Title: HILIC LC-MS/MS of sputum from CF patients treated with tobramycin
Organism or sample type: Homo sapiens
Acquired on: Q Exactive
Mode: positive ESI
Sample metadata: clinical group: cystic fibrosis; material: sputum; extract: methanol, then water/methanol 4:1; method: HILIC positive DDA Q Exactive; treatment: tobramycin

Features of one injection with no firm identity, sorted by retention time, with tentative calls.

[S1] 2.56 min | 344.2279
strong (>30%): 89.060 [C4H9O2+] 133.086 [C6H13O3+] 327.202 [C14H31O8+ (NH3 lost)]
medium (5-30%): 177.112 [C8H17O4+] 328.204
weak (<5%): 178.115 144.947 162.089 110.937
ID: [M+NH4]+ of C14H30O8; best candidate, uncertain: heptaethylene glycol, OCCOCCOCCOCCOCCOCCOCCO. Class: Organooxygen compounds.
Candidates for C14H30O8 [M+NH4]+, with the chance of each: heptaethylene glycol, OCCOCCOCCOCCOCCOCCOCCO, p=0.66 | none of these, p=0.34

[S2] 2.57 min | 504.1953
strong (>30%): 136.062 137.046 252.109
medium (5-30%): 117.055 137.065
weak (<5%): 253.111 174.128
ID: Fragments with one fitting formula: 137.046 C5H5N4O+, 136.062 C5H6N5+, 117.055 C5H9O3+. Commonly read as 136.062 (protonated adenine), though other structures fit.

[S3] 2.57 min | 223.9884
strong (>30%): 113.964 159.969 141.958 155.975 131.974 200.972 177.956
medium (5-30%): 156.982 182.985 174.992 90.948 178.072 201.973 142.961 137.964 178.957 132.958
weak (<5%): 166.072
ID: Likely inorganic or metal-containing ion.

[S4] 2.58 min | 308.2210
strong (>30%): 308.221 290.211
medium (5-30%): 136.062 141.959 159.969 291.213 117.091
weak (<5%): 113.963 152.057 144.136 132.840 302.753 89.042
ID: Best ion formula, uncertain: C18H30NO3+. A better scan would help confirm this.

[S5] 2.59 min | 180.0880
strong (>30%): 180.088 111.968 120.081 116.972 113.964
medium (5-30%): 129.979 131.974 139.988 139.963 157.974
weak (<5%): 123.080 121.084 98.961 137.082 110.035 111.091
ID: Fragments with one fitting formula: 137.082 C6H9N4+, 123.080 C8H11O+, 120.081 C8H10N+, 110.035 C4H4N3O+. Commonly read as 120.081 (phenylalanine immonium), though other structures fit.

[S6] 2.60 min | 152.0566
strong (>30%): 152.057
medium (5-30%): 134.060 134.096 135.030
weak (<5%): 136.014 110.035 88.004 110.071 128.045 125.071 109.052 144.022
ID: Ion formula C5H6N5O+; adduct and structure open.

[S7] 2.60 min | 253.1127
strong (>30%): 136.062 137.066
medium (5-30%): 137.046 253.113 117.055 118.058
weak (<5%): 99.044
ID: [M+H]+ of C10H13N5O3; best candidate, uncertain: Deoxyadenosine, Nc1ncnc2c1ncn2C1CC(O)C(CO)O1. What was isolated is the M+1 isotope of that ion.

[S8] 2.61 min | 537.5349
strong (>30%): 282.278 [C18H36NO+]
medium (5-30%): 281.295 [C18H37N2+] 299.305 [C18H39N2O+] 283.282 136.062 137.046
weak (<5%): 448.696 300.307 81.870 101.981 82.916
ID: Tentatively N-[2-(hexadecanoylamino)ethyl]hexadecanamide, CCCCCCCCCCCCCCCC(=O)NCCNC(=O)CCCCCCCCCCCCCCC or a related isomer (C34H68N2O2, [M+H]+). Class: Fatty Acyls. A better scan would help confirm this.
Candidates for C34H68N2O2 [M+H]+, with the chance of each: N-[2-(hexadecanoylamino)ethyl]hexadecanamide, CCCCCCCCCCCCCCCC(=O)NCCNC(=O)CCCCCCCCCCCCCCC, p=0.67 | none of these, p=0.33

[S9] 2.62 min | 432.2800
strong (>30%): 89.060 [C4H9O2+] 133.086 [C6H13O3+] 119.085 [C9H11+]
medium (5-30%): 415.256 152.056 177.112 [C8H17O4+] 135.081 [C9H11O+] 87.044 [C4H7O2+] 337.664 291.980 260.963 136.061 90.109
ID: [M+NH4]+ of C18H38O10; best candidate, uncertain: Nonaethylene glycol, OCCOCCOCCOCCOCCOCCOCCOCCOCCO. Class: Organooxygen compounds.
Candidates for C18H38O10 [M+NH4]+, with the chance of each: Nonaethylene glycol, OCCOCCOCCOCCOCCOCCOCCOCCOCCO, p=0.66 | none of these, p=0.34

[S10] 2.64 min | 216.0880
strong (>30%): 81.034 [C5H5O+] 151.938
medium (5-30%): 216.088 [precursor] 133.927 174.954 82.037
weak (<5%): 92.900 152.939 169.950
ID: Likely kinetin, c1coc(CNc2[nH]cnc3ncnc2-3)c1 or a close isomer (C10H9N5O, [M+H]+). Class: Imidazopyrimidines.
Candidates for C10H9N5O [M+H]+, with the chance of each: kinetin, c1coc(CNc2[nH]cnc3ncnc2-3)c1, p=0.38 | N-(furan-2-ylmethyl)-1H-pyrazolo[5,4-d]pyrimidin-4-amine, c1coc(CN=c2ncnc3[nH][nH]cc2-3)c1, p=0.04 | 3-(furan-2-ylmethyl)-7H-purin-6-imine, N=c1ncn(Cc2ccco2)c2nc[nH]c12, p=0.04 | none of these, p=0.54

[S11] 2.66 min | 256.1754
strong (>30%): 89.060 [C4H9O2+] 133.086 [C6H13O3+] 239.148 [C10H23O6+ (NH3 lost)]
medium (5-30%): 177.112 [C8H17O4+ (C2H9NO2 lost)] 240.153
weak (<5%): 220.019 247.868 116.971
ID: Likely pentaethylene glycol, OCCOCCOCCOCCOCCO or a close isomer (C10H22O6, [M+NH4]+). Class: Organooxygen compounds.
Candidates for C10H22O6 [M+NH4]+, with the chance of each: pentaethylene glycol, OCCOCCOCCOCCOCCO, p=0.45 | none of these, p=0.55

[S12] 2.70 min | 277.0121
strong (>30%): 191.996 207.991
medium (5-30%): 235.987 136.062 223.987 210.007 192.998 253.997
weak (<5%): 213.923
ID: Formula candidates: C8H9N2O7S+, score 0.10.

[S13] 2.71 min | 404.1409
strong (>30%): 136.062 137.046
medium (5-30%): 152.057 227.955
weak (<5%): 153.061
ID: Formula candidates: C14H22N5O9+, score 0.56. The first would be C14H21N5O9 as [M+H]+. If C14H22N5O9+: fragment formulas: 152.057 C5H6N5O+, 137.046 C5H5N4O+, 136.062 C5H6N5+.

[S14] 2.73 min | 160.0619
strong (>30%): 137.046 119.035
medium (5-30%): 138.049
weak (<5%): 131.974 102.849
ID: Fragments with one fitting formula: 119.035 C5H3N4+.

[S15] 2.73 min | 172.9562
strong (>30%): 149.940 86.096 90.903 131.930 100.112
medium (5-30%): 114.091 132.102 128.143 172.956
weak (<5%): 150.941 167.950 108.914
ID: Likely inorganic or metal-containing ion.

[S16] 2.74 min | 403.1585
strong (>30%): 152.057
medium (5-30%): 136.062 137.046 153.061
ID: Fragments with one fitting formula: 137.046 C5H5N4O+, 136.062 C5H6N5+. Commonly read as 136.062 (protonated adenine), though other structures fit.

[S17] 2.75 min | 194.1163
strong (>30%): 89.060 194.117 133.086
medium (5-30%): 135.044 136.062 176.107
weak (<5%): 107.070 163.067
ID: Precursor loses C3H9N to 135.044. Fragments with one fitting formula: 136.062 C5H6N5+, 133.086 C6H13O3+, 89.060 C4H9O2+. Commonly read as 133.086 (polyethylene glycol unit), 89.060 (polyethylene glycol unit), though other structures fit.

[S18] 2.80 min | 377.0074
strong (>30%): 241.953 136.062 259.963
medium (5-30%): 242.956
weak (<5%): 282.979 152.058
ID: Likely inorganic or metal-containing ion.

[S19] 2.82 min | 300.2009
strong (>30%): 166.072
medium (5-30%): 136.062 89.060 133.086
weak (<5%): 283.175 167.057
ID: Ion formula C12H30NO7+; adduct and structure open. Much of the strong signal is not assigned to this ion.

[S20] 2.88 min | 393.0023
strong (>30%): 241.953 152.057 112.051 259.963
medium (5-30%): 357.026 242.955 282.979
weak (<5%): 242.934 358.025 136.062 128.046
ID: Precursor loses HCl to 357.026. Fragments with one fitting formula: 112.051 C4H6N3O+.

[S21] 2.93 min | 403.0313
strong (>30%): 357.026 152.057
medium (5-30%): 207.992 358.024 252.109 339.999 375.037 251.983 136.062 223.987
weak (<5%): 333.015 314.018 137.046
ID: Precursor loses CH2O2 to 357.026. Fragments with one fitting formula: 136.062 C5H6N5+.

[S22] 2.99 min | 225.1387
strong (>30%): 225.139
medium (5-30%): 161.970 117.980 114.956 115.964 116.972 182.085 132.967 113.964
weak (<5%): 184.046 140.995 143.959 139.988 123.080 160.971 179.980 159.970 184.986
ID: Likely inorganic or metal-containing ion.

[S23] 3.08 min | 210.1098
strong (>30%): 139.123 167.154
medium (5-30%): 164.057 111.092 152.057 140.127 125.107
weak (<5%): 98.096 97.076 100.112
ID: Fragments with one fitting formula: 164.057 C6H6N5O+.

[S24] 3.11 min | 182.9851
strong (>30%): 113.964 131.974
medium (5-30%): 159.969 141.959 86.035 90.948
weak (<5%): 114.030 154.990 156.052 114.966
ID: Likely inorganic or metal-containing ion.

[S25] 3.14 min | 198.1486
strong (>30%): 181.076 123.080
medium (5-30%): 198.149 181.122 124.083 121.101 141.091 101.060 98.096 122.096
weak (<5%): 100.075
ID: Ion formula C11H20NO2+; adduct and structure open. Much of the strong signal is not assigned to this ion.
